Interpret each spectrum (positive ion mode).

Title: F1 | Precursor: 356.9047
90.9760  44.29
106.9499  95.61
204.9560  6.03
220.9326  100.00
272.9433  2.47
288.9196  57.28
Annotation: Reads as inorganic or metal-containing ion. Energy setting: 20.

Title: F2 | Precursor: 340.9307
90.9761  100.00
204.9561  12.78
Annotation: Reads as inorganic or metal-containing ion. Energy setting: 30.

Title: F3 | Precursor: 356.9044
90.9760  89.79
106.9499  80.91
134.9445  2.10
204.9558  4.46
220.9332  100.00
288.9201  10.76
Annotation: Reads as inorganic or metal-containing ion. Energy setting: 25.

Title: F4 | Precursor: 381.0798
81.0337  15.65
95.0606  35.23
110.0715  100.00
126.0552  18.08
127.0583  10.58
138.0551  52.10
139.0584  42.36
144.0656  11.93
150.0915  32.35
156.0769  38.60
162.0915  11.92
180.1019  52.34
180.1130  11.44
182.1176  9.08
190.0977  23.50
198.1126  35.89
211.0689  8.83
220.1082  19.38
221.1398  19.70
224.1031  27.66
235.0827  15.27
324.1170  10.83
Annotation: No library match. Candidate ion formulas, none certain: C14H17N6O3S2+ (score 0.08, explains 87%). Low-mass fragments fit 156.0769 C6H10N3O2+, 150.0915 C9H12NO+, 138.0551 C7H8NO2+, 110.0715 C5H8N3+, 95.0606 C5H7N2+. Possible markers: 110.0715 (histidine immonium). Energy setting: 40.

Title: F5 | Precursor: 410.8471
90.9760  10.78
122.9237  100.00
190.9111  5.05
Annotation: Reads as inorganic or metal-containing ion. Energy setting: 30.

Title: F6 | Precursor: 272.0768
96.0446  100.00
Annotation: Ion formula probably C11H14NO7+. Energy setting: 30.
Possible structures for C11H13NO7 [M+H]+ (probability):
  0.10 3-hydroxypyridine glucuronide, O=C(O)C1OC(Oc2cccnc2)C(O)C(O)C1O
  0.90 none of these

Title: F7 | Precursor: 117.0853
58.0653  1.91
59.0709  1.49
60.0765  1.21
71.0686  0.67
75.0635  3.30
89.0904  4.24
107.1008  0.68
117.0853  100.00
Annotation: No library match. Formula: undetermined. Neutral losses: CO to 89.0904. Energy setting: 25.

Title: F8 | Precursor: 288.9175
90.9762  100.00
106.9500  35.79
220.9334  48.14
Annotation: Reads as inorganic or metal-containing ion. Energy setting: 20.

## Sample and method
Source given for the study: Homo sapiens
Dataset: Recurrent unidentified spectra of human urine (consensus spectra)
